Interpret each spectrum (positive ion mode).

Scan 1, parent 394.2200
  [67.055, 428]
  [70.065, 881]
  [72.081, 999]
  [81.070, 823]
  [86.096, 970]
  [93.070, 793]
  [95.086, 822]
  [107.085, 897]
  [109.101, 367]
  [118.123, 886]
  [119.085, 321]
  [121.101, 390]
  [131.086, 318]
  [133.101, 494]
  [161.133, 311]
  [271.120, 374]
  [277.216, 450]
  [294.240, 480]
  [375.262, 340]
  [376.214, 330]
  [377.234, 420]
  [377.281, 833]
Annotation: Tentative composition C19H33NNaO6+. This ion alone may not settle the call. tR 3.9 min.

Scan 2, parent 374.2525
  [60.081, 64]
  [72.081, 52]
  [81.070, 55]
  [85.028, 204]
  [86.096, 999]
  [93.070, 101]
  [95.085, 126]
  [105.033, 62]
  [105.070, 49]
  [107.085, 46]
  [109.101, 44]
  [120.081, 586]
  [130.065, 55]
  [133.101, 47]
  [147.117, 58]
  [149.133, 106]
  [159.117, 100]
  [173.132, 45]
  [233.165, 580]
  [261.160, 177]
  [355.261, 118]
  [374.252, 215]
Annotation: By mass alone: 120.081 C8H10N+, 86.096 C5H12N+, 85.028 C4H5O2+. No formula scored well. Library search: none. tR 3.8 min.

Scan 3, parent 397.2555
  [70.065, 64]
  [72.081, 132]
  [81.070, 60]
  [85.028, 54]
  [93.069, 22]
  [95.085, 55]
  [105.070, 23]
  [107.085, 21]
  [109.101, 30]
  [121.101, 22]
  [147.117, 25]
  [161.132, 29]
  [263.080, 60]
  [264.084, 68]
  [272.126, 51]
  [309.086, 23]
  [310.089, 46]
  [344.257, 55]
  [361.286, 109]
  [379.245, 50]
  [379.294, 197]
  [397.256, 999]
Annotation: Neutral losses: H2O to 379.245. By mass alone: 81.070 C6H9+, 72.081 C4H10N+, 70.065 C4H8N+. No formula scored well. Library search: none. tR 3.9 min.

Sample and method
Species: Homo sapiens
MS platform: Q Exactive
Preparation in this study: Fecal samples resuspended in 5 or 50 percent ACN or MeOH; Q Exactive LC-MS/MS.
Run details: extract: 5% methanol; material: feces
Data set: Fecal characterization test dataset
Accession: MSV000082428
